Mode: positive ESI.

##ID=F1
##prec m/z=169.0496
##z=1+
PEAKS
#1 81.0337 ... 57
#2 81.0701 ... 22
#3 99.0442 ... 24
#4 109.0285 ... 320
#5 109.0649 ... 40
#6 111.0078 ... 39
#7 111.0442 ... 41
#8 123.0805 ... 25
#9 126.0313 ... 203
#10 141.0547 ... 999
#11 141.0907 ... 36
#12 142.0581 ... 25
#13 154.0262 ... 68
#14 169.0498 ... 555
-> C8H9O4+; most likely C8H8O4 as [M+H]+. No structure assigned. Observed at 105 s.
Fragment ions: m/z 169.0498 precursor | m/z 141.0547 C7H9O3+ loss of CO | m/z 126.0313 C6H6O3+• | m/z 111.0442 C6H7O2+ loss of C2H2O2 | m/z 109.0285 C6H5O2+ loss of C2H4O2 | m/z 81.0337 C5H5O+ loss of C3H4O3
Possible structures for C8H8O4 [M+H]+ (probability): 2,6-Dimethoxyquinone, COC1=CC(=O)C=C(OC)C1=O 0.30 | 2,5-Dimethoxy-1,4-benzoquinone, COC1=CC(=O)C(OC)=CC1=O 0.17 | 4,5-dimethoxycyclohexa-3,5-diene-1,2-dione, COC1=CC(=O)C(=O)C=C1OC 0.09 | 3,5-dimethoxycyclohexa-3,5-diene-1,2-dione, COC1=CC(=O)C(=O)C(OC)=C1 0.05 | not listed 0.39

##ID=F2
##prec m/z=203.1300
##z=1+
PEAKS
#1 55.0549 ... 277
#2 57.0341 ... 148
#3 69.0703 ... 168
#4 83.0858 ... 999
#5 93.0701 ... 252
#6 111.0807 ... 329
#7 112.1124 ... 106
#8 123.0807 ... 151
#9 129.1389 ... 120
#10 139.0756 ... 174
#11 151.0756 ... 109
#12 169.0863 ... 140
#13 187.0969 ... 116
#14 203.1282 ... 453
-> C10H19O4+; most likely C10H18O4 as [M+H]+. No structure assigned. Observed at 106 s.
Fragment ions: m/z 203.1282 precursor | m/z 187.0969 C9H15O4+ loss of CH4 | m/z 169.0863 C9H13O3+ loss of CH6O | m/z 151.0756 C9H11O2+ loss of CH8O2 | m/z 139.0756 C8H11O2+ loss of C2H8O2 | m/z 111.0807 C7H11O+ loss of C3H8O3 | m/z 93.0701 C7H9+ | m/z 83.0858 C6H11+ | m/z 69.0703 C5H9+ | m/z 57.0341 C3H5O+ | m/z 55.0549 C4H7+

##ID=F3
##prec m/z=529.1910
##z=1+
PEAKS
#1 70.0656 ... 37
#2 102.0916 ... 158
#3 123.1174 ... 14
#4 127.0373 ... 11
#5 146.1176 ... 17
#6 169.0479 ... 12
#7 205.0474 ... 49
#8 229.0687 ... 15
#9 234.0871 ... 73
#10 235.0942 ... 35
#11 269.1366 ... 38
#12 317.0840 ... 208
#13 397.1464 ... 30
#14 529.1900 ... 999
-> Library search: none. Formula: undetermined. Low-mass fragments fit 123.1174 C9H15+, 70.0656 C4H8N+. Often a marker: 70.0656 (proline immonium); isomers are possible. Observed at 107 s.

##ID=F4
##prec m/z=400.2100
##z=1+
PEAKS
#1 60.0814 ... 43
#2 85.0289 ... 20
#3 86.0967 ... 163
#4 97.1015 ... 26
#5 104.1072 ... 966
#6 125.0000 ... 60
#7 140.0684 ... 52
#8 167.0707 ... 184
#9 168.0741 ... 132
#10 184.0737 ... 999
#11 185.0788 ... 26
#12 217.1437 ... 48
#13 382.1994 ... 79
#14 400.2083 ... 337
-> Tentatively the lipid LPC 8:0;O (C16H34NO8P, [M+H]+). Observed at 108 s.
Fragment ions: m/z 400.2083 precursor | m/z 382.1994 C16H33NO7P+ loss of H2O | m/z 217.1437 C11H21O4+ | m/z 184.0737 C5H15NO4P+ | m/z 167.0707 C9H11O3+ | m/z 125.0000 C2H6O4P+ | m/z 104.1072 C5H14NO+ | m/z 86.0967 C5H12N+ | m/z 60.0814 C3H10N+

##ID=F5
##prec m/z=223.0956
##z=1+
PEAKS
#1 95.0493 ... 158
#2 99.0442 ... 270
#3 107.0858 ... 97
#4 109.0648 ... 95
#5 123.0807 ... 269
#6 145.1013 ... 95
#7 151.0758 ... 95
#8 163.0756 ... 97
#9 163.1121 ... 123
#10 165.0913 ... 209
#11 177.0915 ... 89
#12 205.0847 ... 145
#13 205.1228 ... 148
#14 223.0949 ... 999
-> Best ion formula, uncertain: C10H16NaO4+. Observed at 108 s.
Fragment ions: m/z 223.0949 precursor | m/z 205.0847 C10H14NaO3+ loss of H2O | m/z 165.0913 C10H13O2+ loss of H3NaO2 | m/z 163.0756 C10H11O2+ loss of H5NaO2 | m/z 151.0758 C9H11O2+ loss of CH5NaO2 | m/z 109.0648 C7H9O+ | m/z 107.0858 C8H11+ | m/z 99.0442 C5H7O2+ | m/z 95.0493 C6H7O+

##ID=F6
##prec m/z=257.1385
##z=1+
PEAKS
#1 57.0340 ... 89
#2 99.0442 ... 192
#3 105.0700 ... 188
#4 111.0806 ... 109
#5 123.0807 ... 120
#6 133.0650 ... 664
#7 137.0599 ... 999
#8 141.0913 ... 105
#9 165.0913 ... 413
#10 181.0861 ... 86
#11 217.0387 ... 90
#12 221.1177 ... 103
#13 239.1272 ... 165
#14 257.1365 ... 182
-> [M+H]+ of C13H20O5; best candidate, uncertain: 2-[4-(3-Hydroxypropyl)-2-methoxyphenoxy]-1,3-propanediol, COc1cc(CCCO)ccc1OC(CO)CO. Observed at 109 s.
Fragment ions: m/z 257.1365 precursor | m/z 239.1272 C13H19O4+ loss of H2O | m/z 221.1177 C13H17O3+ loss of 2 H2O | m/z 181.0861 C10H13O3+ loss of C3H8O2 | m/z 165.0913 C10H13O2+ loss of C3H8O3 | m/z 141.0913 C8H13O2+ | m/z 137.0599 C8H9O2+ | m/z 133.0650 C9H9O+ | m/z 111.0806 C7H11O+ | m/z 105.0700 C8H9+ | m/z 99.0442 C5H7O2+ | m/z 57.0340 C3H5O+
Possible structures for C13H20O5 [M+H]+ (probability): 2-[4-(3-Hydroxypropyl)-2-methoxyphenoxy]-1,3-propanediol, COc1cc(CCCO)ccc1OC(CO)CO 0.61 | not listed 0.39

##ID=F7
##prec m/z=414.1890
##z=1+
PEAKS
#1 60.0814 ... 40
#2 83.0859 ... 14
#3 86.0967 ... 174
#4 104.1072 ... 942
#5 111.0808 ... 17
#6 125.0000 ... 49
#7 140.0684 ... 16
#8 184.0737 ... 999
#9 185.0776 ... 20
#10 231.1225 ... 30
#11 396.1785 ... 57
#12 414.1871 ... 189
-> Tentatively the lipid LPC 8:1;O2 (C16H32NO9P, [M+H]+). Observed at 110 s.
Fragment ions: m/z 414.1871 precursor | m/z 396.1785 C16H31NO8P+ loss of H2O | m/z 184.0737 C5H15NO4P+ | m/z 125.0000 C2H6O4P+ | m/z 104.1072 C5H14NO+ | m/z 86.0967 C5H12N+

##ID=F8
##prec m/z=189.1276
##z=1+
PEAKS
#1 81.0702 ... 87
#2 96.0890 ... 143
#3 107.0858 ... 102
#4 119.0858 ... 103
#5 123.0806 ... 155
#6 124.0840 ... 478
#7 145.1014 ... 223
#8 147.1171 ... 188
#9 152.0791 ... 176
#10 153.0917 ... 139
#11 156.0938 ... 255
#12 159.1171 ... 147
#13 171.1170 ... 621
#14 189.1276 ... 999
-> The ion is C13H17O+. A better scan would help confirm this. Observed at 111 s.
Fragment ions: m/z 189.1276 precursor | m/z 171.1170 C13H15+ loss of H2O | m/z 159.1171 C12H15+ loss of CH2O | m/z 156.0938 C12H12+• | m/z 147.1171 C11H15+ loss of C2H2O | m/z 145.1014 C11H13+ loss of C2H4O | m/z 119.0858 C9H11+ loss of C4H6O | m/z 107.0858 C8H11+ loss of C5H6O | m/z 81.0702 C6H9+

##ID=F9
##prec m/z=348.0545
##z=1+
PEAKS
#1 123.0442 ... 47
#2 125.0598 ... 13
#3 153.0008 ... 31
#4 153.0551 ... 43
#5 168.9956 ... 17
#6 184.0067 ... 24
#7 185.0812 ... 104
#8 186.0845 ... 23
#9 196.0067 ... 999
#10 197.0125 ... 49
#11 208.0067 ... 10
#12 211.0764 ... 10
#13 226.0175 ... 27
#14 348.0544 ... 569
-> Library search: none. Ranked ion formulas (unconfirmed): C16H14NO6S+ 0.52. If right, neutral C16H13NO6S, [M+H]+. Under C16H14NO6S+: peaks explained: 196.0067 C8H6NO3S+, 153.0551 C8H9O3+, 123.0442 C7H7O2+. Observed at 113 s.

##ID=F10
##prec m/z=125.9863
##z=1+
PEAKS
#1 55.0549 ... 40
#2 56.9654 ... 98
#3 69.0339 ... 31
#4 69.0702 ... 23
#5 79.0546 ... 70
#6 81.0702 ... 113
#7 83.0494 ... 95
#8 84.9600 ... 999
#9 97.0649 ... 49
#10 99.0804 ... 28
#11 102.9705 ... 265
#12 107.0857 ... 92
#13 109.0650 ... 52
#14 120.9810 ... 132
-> Probably not a sample metabolite as such: calcium adduct ion, CaC3H4NO2+. Observed at 114 s.

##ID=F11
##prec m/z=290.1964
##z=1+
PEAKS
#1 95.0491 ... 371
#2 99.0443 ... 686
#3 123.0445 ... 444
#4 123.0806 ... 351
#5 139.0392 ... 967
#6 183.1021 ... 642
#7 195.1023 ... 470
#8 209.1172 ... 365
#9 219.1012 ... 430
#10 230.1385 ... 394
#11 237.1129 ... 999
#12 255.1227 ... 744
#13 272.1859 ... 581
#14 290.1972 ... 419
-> Best ion formula, uncertain: C14H28NO5+. A better scan would help confirm this. Observed at 114 s.
Fragment ions: m/z 290.1972 precursor | m/z 272.1859 C14H26NO4+ loss of H2O | m/z 230.1385 C11H20NO4+ loss of C3H8O | m/z 209.1172 C12H17O3+ loss of C2H11NO2 | m/z 195.1023 C11H15O3+ loss of C3H13NO2 | m/z 139.0392 C7H7O3+ | m/z 123.0445 C7H7O2+ | m/z 99.0443 C5H7O2+ | m/z 95.0491 C6H7O+

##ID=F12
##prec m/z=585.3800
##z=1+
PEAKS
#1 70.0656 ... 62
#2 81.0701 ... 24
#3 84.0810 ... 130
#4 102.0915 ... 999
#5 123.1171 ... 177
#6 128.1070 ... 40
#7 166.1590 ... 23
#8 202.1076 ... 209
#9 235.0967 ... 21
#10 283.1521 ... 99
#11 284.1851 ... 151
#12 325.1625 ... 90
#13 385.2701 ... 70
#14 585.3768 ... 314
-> Best ion formula, uncertain: C30H53N2O9+. Observed at 115 s.
Fragment ions: m/z 585.3768 precursor | m/z 385.2701 C20H37N2O5+ | m/z 325.1625 C12H25N2O8+ | m/z 284.1851 C15H26NO4+ | m/z 283.1521 C10H23N2O7+ | m/z 202.1076 C9H16NO4+ | m/z 128.1070 C7H14NO+ | m/z 123.1171 C9H15+ | m/z 102.0915 C5H12NO+ | m/z 84.0810 C5H10N+ | m/z 70.0656 C4H8N+
Possible structures for C30H52N2O9 [M+H]+ (probability): CC1(C)CC(OC(=O)CCC(=O)OC2CC(C)(C)N(CCOC(=O)CCC(=O)O)C(C)(C)C2)CC(C)(C)N1CCO (in silico) 0.10 | not listed 0.90

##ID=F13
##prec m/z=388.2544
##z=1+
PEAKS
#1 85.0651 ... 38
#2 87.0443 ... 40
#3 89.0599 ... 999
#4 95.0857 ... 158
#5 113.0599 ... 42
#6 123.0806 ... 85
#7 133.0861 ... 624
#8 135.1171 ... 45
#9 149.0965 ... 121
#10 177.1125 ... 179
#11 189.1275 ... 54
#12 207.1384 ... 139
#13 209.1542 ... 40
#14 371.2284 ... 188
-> Likely Octaethylene glycol, OCCOCCOCCOCCOCCOCCOCCOCCO (C16H34O9, [M+NH4]+). Likely class: Organooxygen compounds. Observed at 115 s.
Fragment ions: m/z 371.2284 C16H35O9+ loss of NH3 | m/z 207.1384 C13H19O2+ | m/z 189.1275 C13H17O+ | m/z 177.1125 C8H17O4+ (*CCOCCOCCOCCO) | m/z 149.0965 C10H13O+ | m/z 135.1171 C10H15+ | m/z 113.0599 C6H9O2+ | m/z 95.0857 C7H11+ | m/z 89.0599 C4H9O2+ (*CCOCCO) | m/z 87.0443 C4H7O2+
Possible structures for C16H34O9 [M+NH4]+ (probability): Octaethylene glycol, OCCOCCOCCOCCOCCOCCOCCOCCO 0.88 | not listed 0.12

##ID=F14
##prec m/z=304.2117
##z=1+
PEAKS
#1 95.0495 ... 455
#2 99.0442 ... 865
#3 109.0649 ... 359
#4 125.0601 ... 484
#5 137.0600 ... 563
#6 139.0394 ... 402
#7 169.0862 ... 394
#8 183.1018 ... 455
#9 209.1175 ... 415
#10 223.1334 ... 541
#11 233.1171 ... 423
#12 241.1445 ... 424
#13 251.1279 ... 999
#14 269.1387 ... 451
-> The ion is C15H30NO5+. Likely class: Fatty Acyls. A better scan would help confirm this. Observed at 116 s.
Fragment ions: m/z 241.1445 C13H21O4+ loss of C2H9NO | m/z 223.1334 C13H19O3+ loss of C2H11NO2 | m/z 209.1175 C12H17O3+ loss of C3H13NO2 | m/z 139.0394 C7H7O3+ | m/z 137.0600 C8H9O2+ | m/z 125.0601 C7H9O2+ | m/z 109.0649 C7H9O+ | m/z 99.0442 C5H7O2+ | m/z 95.0495 C6H7O+

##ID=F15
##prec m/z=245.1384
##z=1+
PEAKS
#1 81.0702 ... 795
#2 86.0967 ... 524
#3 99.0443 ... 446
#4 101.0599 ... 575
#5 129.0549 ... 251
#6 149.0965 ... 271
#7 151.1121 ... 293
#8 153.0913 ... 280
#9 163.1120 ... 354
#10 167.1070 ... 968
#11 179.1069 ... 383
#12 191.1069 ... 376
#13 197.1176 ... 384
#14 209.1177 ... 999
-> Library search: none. Formula: undetermined. Losses from the precursor: 2 H2O to 209.1177, 3 H2O to 191.1069. Low-mass fragments fit 86.0967 C5H12N+, 81.0702 C6H9+. Often a marker: 86.0967 (leucine or isoleucine immonium); isomers are possible. Observed at 116 s.

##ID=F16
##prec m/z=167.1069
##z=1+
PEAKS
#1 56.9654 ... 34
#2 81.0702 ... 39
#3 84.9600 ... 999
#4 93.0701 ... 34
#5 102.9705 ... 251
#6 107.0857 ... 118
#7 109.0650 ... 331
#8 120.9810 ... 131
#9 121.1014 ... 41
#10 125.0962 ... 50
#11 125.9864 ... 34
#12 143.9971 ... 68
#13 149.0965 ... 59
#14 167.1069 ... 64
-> C10H15O2+; most likely C10H14O2 as [M+H]+. No structure assigned. Some main peaks are unassigned, so the spectrum may be mixed. Observed at 116 s.

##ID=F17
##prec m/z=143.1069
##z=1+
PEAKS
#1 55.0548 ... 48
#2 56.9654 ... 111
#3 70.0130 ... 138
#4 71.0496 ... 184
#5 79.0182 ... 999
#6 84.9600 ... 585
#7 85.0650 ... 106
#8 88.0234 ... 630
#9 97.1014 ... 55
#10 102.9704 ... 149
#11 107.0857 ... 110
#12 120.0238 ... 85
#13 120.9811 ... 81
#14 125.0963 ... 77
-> C8H15O2+; most likely C8H14O2 as [M+H]+. No structure assigned. Some main peaks are unassigned, so the spectrum may be mixed. Observed at 116 s.

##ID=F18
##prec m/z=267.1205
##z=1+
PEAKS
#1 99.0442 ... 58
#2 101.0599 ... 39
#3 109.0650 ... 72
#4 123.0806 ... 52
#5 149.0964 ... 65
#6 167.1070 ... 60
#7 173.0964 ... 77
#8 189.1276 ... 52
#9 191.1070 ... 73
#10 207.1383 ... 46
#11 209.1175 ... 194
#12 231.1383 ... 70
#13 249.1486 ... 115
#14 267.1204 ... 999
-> C12H20NaO5+; most likely C12H20O5 as [M+Na]+. No structure assigned. Observed at 118 s.
Fragment ions: m/z 267.1204 precursor | m/z 209.1175 C12H17O3+ loss of H3NaO2 | m/z 191.1070 C12H15O2+ loss of H5NaO3 | m/z 173.0964 C12H13O+ loss of H7NaO4 | m/z 167.1070 C10H15O2+ | m/z 149.0964 C10H13O+ | m/z 109.0650 C7H9O+ | m/z 101.0599 C5H9O2+ | m/z 99.0442 C5H7O2+

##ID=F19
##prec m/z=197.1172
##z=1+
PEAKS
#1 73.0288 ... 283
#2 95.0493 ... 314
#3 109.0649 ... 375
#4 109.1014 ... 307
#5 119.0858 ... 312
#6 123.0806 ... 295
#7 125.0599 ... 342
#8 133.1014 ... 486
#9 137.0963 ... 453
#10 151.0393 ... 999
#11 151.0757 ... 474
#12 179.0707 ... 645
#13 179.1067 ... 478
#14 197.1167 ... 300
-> The ion is C11H17O3+. Observed at 118 s.
Fragment ions: m/z 197.1167 precursor | m/z 179.1067 C11H15O2+ loss of H2O | m/z 151.0757 C9H11O2+ loss of C2H6O | m/z 137.0963 C9H13O+ loss of C2H4O2 | m/z 125.0599 C7H9O2+ loss of C4H8O | m/z 119.0858 C9H11+ loss of C2H6O3 | m/z 109.1014 C8H13+ loss of C3H4O3 | m/z 109.0649 C7H9O+ loss of C4H8O2 | m/z 95.0493 C6H7O+ | m/z 73.0288 C3H5O2+

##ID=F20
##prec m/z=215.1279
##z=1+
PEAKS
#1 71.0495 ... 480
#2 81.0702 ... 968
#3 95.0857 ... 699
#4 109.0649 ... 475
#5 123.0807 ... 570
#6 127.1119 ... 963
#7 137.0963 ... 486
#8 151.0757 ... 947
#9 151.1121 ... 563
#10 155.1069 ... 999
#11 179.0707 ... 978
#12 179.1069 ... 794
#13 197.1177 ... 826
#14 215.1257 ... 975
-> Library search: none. Formula: undetermined. Losses from the precursor: H2O to 197.1177, 2 H2O to 179.1069, C2H4O2 to 155.1069, CH2O2 + H2O to 151.1121. Low-mass fragments fit 95.0857 C7H11+, 81.0702 C6H9+. Observed at 118 s.

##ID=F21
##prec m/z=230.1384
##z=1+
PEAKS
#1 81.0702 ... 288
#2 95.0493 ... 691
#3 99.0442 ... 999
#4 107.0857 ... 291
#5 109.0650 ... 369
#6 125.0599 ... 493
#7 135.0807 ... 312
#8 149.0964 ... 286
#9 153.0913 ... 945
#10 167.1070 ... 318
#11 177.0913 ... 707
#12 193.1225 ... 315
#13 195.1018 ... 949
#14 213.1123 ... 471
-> The ion is C11H20NO4+. A better scan would help confirm this. Observed at 118 s.
Fragment ions: m/z 213.1123 C11H17O4+ loss of NH3 | m/z 195.1018 C11H15O3+ loss of H2O + NH3 | m/z 177.0913 C11H13O2+ loss of 2 H2O + NH3 | m/z 167.1070 C10H15O2+ loss of CH5NO2 | m/z 153.0913 C9H13O2+ loss of C2H7NO2 | m/z 149.0964 C10H13O+ loss of CH7NO3 | m/z 135.0807 C9H11O+ loss of C2H9NO3 | m/z 125.0599 C7H9O2+ | m/z 109.0650 C7H9O+ | m/z 107.0857 C8H11+ | m/z 99.0442 C5H7O2+ | m/z 95.0493 C6H7O+ | m/z 81.0702 C6H9+

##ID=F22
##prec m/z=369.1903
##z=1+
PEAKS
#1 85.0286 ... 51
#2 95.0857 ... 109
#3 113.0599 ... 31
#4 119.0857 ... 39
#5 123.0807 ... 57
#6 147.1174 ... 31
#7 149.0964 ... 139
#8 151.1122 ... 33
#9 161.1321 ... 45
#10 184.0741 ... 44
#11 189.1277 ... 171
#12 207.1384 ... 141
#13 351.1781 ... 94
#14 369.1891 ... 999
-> Best ion formula, uncertain: C19H29O7+. A better scan would help confirm this. Observed at 119 s.
Fragment ions: m/z 369.1891 precursor | m/z 207.1384 C13H19O2+ | m/z 189.1277 C13H17O+ | m/z 184.0741 C9H12O4+• | m/z 161.1321 C12H17+ | m/z 151.1122 C10H15O+ | m/z 149.0964 C10H13O+ | m/z 147.1174 C11H15+ | m/z 119.0857 C9H11+ | m/z 113.0599 C6H9O2+ | m/z 95.0857 C7H11+ | m/z 85.0286 C4H5O2+

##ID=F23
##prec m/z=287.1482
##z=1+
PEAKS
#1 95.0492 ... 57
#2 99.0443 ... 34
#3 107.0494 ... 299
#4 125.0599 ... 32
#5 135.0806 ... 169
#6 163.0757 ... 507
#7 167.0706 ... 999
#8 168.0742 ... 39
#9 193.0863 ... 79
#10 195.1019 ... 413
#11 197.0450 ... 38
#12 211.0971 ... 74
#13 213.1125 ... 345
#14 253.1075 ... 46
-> C14H23O6+; most likely C14H22O6 as [M+H]+. No structure assigned. Observed at 119 s.
Fragment ions: m/z 253.1075 C13H17O5+ loss of CH6O | m/z 213.1125 C11H17O4+ loss of C3H6O2 | m/z 211.0971 C11H15O4+ loss of C3H8O2 | m/z 195.1019 C11H15O3+ loss of C3H8O3 | m/z 193.0863 C11H13O3+ loss of C3H10O3 | m/z 167.0706 C9H11O3+ | m/z 135.0806 C9H11O+ | m/z 107.0494 C7H7O+ | m/z 95.0492 C6H7O+
Possible structures for C14H22O6 [M+H]+ (probability): COc1cc(CCCO)cc(OC)c1OC(CO)CO 0.14 | not listed 0.86

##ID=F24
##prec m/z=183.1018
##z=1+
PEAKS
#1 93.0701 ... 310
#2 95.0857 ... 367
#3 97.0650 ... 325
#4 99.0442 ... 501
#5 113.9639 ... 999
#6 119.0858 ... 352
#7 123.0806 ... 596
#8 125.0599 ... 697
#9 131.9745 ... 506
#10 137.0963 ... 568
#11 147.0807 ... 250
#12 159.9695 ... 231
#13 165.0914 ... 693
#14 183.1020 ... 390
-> C10H15O3+; most likely C10H14O3 as [M+H]+. No structure assigned. Observed at 119 s.
Fragment ions: m/z 183.1020 precursor | m/z 165.0914 C10H13O2+ loss of H2O | m/z 147.0807 C10H11O+ loss of 2 H2O | m/z 137.0963 C9H13O+ loss of CH2O2 | m/z 125.0599 C7H9O2+ loss of C3H6O | m/z 119.0858 C9H11+ loss of CH2O2 + H2O | m/z 99.0442 C5H7O2+ loss of C5H8O | m/z 97.0650 C6H9O+ loss of C4H6O2 | m/z 95.0857 C7H11+ loss of C3H4O3 | m/z 93.0701 C7H9+ loss of C3H6O3

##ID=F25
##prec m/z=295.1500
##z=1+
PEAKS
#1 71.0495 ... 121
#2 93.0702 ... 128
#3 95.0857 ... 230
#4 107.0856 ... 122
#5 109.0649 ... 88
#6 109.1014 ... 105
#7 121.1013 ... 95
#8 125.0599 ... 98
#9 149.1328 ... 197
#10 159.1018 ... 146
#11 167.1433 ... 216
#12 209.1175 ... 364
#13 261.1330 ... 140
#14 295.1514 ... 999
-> Best ion formula, uncertain: C14H24NaO5+. Observed at 121 s.
Fragment ions: m/z 295.1514 precursor | m/z 209.1175 C12H17O3+ loss of C2H7NaO2 | m/z 167.1433 C11H19O+ | m/z 159.1018 C8H15O3+ | m/z 149.1328 C11H17+ | m/z 125.0599 C7H9O2+ | m/z 109.1014 C8H13+ | m/z 109.0649 C7H9O+ | m/z 107.0856 C8H11+ | m/z 95.0857 C7H11+ | m/z 93.0702 C7H9+ | m/z 71.0495 C4H7O+

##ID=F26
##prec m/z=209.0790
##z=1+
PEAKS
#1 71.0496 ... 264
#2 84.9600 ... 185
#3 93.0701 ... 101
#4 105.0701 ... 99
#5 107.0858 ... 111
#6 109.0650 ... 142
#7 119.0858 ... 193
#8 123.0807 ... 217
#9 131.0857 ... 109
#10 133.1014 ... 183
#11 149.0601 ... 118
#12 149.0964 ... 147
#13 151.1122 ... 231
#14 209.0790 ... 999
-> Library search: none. Formula: undetermined. Low-mass fragments fit 107.0858 C8H11+, 93.0701 C7H9+. Observed at 121 s.

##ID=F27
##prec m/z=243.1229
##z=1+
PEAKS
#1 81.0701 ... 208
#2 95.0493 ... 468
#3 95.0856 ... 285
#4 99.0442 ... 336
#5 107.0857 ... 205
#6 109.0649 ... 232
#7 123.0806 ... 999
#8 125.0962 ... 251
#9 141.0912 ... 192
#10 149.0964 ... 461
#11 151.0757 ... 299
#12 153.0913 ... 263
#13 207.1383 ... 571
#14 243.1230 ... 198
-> C12H19O5+; most likely C12H18O5 as [M+H]+. No structure assigned. Observed at 122 s.
Fragment ions: m/z 243.1230 precursor | m/z 153.0913 C9H13O2+ loss of C3H6O3 | m/z 151.0757 C9H11O2+ loss of C3H8O3 | m/z 149.0964 C10H13O+ loss of C2H6O4 | m/z 141.0912 C8H13O2+ | m/z 109.0649 C7H9O+ | m/z 107.0857 C8H11+ | m/z 99.0442 C5H7O2+ | m/z 95.0856 C7H11+ | m/z 95.0493 C6H7O+ | m/z 81.0701 C6H9+

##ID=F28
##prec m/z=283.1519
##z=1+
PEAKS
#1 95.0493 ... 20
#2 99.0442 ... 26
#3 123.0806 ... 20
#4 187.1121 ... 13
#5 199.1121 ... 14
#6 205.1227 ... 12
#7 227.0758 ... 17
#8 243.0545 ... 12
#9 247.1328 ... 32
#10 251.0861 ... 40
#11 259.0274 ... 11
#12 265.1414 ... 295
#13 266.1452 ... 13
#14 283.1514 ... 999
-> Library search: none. Formula: undetermined. Losses from the precursor: H2O to 265.1414. Observed at 124 s.

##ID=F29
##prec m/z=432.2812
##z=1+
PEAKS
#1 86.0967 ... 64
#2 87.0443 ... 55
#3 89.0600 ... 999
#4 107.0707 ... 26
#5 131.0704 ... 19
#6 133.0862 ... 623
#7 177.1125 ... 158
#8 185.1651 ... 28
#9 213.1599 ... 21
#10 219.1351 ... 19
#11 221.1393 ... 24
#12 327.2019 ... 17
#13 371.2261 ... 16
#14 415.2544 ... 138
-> Likely Nonaethylene glycol, OCCOCCOCCOCCOCCOCCOCCOCCOCCO (C18H38O10, [M+NH4]+). Likely class: Organooxygen compounds. Observed at 124 s.
Fragment ions: m/z 415.2544 C18H39O10+ loss of NH3 | m/z 177.1125 C8H17O4+ (*CCOCCOCCOCCO) | m/z 89.0600 C4H9O2+ (*CCOCCO) | m/z 87.0443 C4H7O2+
Possible structures for C18H38O10 [M+NH4]+ (probability): Nonaethylene glycol, OCCOCCOCCOCCOCCOCCOCCOCCOCCO 0.88 | not listed 0.12

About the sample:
Species: Homo sapiens
Instrument: Q Exactive
Study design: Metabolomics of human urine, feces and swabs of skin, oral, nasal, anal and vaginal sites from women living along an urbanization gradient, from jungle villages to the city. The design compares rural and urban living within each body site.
Clinical group: healthy
Extract: ethanol-water (9:1)
Method: C18 positive ESI, Q Exactive
Material: oral cavity
Study: Amerindians UrbanizationGradient
Repository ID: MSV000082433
